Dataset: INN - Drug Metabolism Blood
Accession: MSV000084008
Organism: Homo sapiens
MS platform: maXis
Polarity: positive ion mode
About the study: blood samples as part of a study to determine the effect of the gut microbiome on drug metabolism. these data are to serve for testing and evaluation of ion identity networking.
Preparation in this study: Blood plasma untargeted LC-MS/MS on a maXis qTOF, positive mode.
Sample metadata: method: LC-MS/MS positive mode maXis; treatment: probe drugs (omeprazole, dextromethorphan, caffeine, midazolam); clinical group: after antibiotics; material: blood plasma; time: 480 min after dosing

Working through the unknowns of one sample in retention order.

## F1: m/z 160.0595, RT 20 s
strong (>30%): 132.0637 [C5H10NO3+] 160.0613 [C6H10NO4+ precursor]
medium (5-30%): 88.0378 [C3H6NO2+] 85.0118 86.0586 [C4H8NO+] 89.0384 114.0552 [C5H8NO2+] 141.9611
weak (<5%): 115.0089 132.1261
Annotation: The ion is C6H10NO4+. A better scan would help confirm this. Confidence 0.93.
Structure candidates, most likely first: 2-(2-oxomorpholin-4-yl)acetic acid, O=C(O)CN1CCOC(=O)C1 as [M+H]+ 0.09 | N-(2-hydroxyethyl)iminodiacetic acid, O=C(O)CN(CCO)CC(=O)O as [M+H-H2O]+ 0.06 | something else 0.85

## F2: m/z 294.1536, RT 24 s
strong (>30%): 160.0598 [C6H10NO4+]
medium (5-30%): 132.0647 [C5H10NO3+] 276.1444 [C12H22NO6+] 161.0626
weak (<5%): 247.0920 230.1371 [C11H20NO4+] 258.1336 277.1467 114.0553 248.1472
Annotation: C12H24NO7+; most likely C12H23NO7 as [M+H]+. No structure assigned. Class: Carboxylic acids and derivatives. Confidence 0.77.

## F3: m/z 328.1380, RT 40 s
strong (>30%): 310.1290 [C15H20NO6+] 166.0846 [C9H12NO2+]
medium (5-30%): 120.0787 311.1331 292.1183 [C15H18NO5+] 328.1367 [C15H22NO7+ precursor] 178.0885 252.8990 267.9860 145.0489 [C6H9O4+]
Annotation: C15H22NO7+; most likely C15H21NO7 as [M+H]+. No structure assigned. A better scan would help confirm this. Confidence 0.80.

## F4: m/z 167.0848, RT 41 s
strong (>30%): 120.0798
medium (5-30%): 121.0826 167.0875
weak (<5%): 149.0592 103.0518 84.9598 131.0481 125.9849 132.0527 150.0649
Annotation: Tentative formulas, best first: C6H16O3P+ 0.11.

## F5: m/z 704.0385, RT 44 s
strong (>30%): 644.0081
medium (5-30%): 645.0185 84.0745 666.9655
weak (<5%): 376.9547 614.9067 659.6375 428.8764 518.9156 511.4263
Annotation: Tentative formulas, best first: C28H18NO21+ 0.12.

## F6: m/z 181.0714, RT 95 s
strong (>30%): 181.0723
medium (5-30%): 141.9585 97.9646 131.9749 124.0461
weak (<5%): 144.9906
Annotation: The ion is C7H9N4O2+. A better scan would help confirm this.

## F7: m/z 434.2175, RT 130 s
strong (>30%): 434.2166 [C23H32NO7+ precursor] 258.1839 [C17H24NO+]
medium (5-30%): 259.1862
weak (<5%): 290.8864 375.1357 199.1089 266.1307 432.3588 157.0633 274.0922
Annotation: Tentatively dextrorphan O-glucuronide, CN1CCC23CCCCC2C1Cc1ccc(OC2OC(C(=O)O)C(O)C(O)C2O)cc13 or a related isomer (C23H31NO7, [M+H]+). Class: Morphinans. A better scan would help confirm this. Confidence 0.67.
Structure candidates for C23H31NO7 [M+H]+, most likely first: dextrorphan O-glucuronide, CN1CCC23CCCCC2C1Cc1ccc(OC2OC(C(=O)O)C(O)C(O)C2O)cc13 0.67 | CN1CCC23CCC1CC2CCc1ccc(OC2OC(C(=O)O)C(O)C(O)C2O)cc13 0.03 | something else 0.30

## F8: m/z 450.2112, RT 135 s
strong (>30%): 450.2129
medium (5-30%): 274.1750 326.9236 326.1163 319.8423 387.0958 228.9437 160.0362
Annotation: Best ion formula, uncertain: C23H32NO8+. A better scan would help confirm this.
